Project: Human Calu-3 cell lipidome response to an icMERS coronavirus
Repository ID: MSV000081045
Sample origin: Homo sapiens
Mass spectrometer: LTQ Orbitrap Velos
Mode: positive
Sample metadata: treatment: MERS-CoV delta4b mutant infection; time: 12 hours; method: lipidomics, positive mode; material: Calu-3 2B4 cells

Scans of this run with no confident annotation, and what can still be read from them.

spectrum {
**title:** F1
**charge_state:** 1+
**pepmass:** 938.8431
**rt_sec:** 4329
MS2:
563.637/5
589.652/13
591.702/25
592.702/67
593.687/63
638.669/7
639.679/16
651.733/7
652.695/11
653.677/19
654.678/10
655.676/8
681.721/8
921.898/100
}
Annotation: Ion formula probably C61H110NO5+. The selected precursor is its M+2 isotope peak.

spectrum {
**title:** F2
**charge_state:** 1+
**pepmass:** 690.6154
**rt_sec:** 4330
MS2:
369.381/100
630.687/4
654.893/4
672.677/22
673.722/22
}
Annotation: Ion formula probably C47H80NO2+. This scan alone may not settle the call. Some main peaks are unassigned, so the spectrum may be mixed.

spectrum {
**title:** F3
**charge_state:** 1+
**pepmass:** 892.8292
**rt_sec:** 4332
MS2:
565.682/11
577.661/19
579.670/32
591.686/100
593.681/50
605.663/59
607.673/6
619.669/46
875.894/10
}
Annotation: Ion formula C56H110NO6+; adduct and structure open. This scan alone may not settle the call.

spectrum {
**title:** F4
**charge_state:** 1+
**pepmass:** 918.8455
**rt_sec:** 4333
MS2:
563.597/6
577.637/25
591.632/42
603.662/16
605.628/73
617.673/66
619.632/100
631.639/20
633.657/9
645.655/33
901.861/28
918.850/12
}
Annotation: Ion formula probably C58H112NO6+.

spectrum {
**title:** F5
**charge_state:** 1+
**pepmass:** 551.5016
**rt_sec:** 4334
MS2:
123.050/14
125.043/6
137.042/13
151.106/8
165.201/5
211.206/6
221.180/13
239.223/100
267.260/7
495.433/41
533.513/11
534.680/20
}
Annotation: Ion formula C35H67O4+; adduct and structure open. This scan alone may not settle the call.

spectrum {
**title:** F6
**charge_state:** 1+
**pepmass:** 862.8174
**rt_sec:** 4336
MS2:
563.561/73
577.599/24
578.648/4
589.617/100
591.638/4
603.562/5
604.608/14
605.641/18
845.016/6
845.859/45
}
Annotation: Ion formula probably C55H108NO5+. This scan alone may not settle the call.

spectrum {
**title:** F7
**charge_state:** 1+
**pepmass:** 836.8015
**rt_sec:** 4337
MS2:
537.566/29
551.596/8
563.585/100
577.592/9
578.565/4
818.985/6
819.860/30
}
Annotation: Ion formula probably C53H106NO5+. This scan alone may not settle the call.

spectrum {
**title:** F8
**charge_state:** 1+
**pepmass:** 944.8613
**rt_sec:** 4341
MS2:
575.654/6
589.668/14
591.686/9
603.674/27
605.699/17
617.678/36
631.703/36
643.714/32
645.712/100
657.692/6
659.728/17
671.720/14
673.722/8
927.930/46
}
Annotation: Ion formula probably C60H114NO6+.

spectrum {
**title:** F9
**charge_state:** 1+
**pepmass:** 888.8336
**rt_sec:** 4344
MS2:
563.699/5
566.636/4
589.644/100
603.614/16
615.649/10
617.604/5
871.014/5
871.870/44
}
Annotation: Ion formula probably C57H110NO5+. This scan alone may not settle the call.

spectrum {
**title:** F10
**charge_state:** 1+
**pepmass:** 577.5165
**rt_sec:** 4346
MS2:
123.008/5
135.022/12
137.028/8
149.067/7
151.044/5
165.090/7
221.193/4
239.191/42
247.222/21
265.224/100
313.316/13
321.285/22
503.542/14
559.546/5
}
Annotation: Ion formula probably C37H69O4+. This scan alone may not settle the call. Some main peaks are unassigned, so the spectrum may be mixed.

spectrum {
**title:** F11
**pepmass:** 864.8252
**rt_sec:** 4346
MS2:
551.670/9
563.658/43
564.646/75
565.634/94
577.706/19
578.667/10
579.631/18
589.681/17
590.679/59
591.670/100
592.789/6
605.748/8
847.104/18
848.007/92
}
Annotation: Ion formula probably C55H108NO5+. The selected precursor is its M+2 isotope peak.

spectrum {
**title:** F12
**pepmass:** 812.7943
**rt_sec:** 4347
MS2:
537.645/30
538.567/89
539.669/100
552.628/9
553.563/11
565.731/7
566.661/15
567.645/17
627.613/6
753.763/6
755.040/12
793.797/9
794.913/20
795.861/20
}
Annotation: Ion formula probably C51H104NO5+. The selected precursor is its M+2 isotope peak.

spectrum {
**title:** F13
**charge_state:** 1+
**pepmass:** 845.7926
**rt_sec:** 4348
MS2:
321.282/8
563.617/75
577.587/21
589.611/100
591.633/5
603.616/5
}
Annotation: Ion formula probably C55H105O5+. This scan alone may not settle the call.

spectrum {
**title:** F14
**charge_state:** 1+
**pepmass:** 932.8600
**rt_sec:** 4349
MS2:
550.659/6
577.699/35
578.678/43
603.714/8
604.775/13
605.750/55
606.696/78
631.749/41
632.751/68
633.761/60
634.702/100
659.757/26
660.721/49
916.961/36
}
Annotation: Ion formula probably C59H114NO6+.

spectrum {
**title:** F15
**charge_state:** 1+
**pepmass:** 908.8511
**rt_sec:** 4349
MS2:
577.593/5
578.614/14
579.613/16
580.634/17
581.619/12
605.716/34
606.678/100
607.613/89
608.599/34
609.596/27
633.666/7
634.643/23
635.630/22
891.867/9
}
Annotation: Ion formula probably C57H112NO6+. The selected precursor is its M+2 isotope peak.

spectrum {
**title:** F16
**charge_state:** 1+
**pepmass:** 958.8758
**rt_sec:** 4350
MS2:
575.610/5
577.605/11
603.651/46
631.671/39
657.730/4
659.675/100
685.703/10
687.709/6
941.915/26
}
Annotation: Ion formula probably C61H116NO6+.

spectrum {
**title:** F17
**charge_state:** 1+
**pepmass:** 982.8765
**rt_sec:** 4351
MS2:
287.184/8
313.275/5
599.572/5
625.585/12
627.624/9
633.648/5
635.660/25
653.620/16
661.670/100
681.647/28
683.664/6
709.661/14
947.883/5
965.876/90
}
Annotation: Ion formula probably C63H116NO6+. This scan alone may not settle the call.

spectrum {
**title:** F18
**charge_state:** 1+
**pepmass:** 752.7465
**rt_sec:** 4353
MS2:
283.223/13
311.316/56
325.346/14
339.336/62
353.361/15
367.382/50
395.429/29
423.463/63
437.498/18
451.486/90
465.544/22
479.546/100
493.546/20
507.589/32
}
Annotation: Ion formula probably C48H98NO4+.

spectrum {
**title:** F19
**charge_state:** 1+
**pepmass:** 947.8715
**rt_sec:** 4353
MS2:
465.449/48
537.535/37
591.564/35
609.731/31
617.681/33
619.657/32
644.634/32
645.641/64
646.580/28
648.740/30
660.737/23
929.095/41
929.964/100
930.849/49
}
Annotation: Ion formula probably C59H115N2O6+. Another ion of the same compound would help confirm this.

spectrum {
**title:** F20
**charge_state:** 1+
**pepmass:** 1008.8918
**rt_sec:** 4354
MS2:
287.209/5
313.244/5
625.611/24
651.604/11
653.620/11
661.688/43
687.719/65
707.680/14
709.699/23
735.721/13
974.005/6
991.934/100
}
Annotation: Ion formula probably C65H118NO6+.

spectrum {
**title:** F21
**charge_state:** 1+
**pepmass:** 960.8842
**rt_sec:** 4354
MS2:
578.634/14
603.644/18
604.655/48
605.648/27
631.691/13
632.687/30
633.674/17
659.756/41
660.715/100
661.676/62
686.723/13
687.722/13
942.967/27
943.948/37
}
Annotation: Ion formula probably C61H116NO6+. The selected precursor is its M+2 isotope peak.

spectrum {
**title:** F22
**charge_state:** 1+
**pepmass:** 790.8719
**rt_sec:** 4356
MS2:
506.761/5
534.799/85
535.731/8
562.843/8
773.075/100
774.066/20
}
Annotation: Ion formula probably C54H112NO+. This scan alone may not settle the call.

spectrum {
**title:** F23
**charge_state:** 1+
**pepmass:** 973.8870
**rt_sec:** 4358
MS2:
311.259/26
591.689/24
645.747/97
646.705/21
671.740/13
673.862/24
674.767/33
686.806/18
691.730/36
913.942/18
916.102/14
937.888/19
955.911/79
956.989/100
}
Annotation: Ion formula probably C61H117N2O6+. Another ion of the same compound would help confirm this.

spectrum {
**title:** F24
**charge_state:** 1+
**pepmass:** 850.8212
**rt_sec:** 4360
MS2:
549.521/12
551.547/58
577.557/100 C38H73O3+
579.566/6
605.555/7
833.871/10
}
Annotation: Ion formula probably C54H108NO5+. This scan alone may not settle the call.

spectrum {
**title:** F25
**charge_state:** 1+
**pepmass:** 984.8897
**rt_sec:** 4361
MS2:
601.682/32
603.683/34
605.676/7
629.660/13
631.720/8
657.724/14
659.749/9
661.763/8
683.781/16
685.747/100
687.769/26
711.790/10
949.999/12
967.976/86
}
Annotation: Ion formula probably C63H118NO6+.

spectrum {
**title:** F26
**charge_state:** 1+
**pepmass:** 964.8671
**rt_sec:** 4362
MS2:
619.662/100
625.575/14 C39H77O5+
665.655/5
679.638/8 C47H83O2+
681.676/10 C44H89O4+
682.643/4
691.618/5
707.649/8
947.849/39
964.869/17 C63H114NO5+ precursor
}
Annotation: Ion formula probably C63H114NO5+. This scan alone may not settle the call.

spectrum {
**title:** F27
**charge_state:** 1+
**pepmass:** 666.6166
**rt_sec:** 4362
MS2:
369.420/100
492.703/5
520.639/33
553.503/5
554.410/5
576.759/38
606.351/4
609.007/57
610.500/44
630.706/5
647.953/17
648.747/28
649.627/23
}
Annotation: Ion formula probably C45H80NO2+. This scan alone may not settle the call. Some main peaks are unassigned, so the spectrum may be mixed.

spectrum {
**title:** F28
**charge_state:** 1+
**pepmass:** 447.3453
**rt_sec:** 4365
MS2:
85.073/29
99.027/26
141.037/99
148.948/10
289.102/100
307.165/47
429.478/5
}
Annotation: Ion formula probably C28H47O4+. This scan alone may not settle the call. Some main peaks are unassigned, so the spectrum may be mixed.

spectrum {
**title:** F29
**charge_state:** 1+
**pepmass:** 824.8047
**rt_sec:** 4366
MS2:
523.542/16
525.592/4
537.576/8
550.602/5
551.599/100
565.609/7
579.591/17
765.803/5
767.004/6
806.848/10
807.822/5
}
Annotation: Ion formula probably C52H106NO5+.
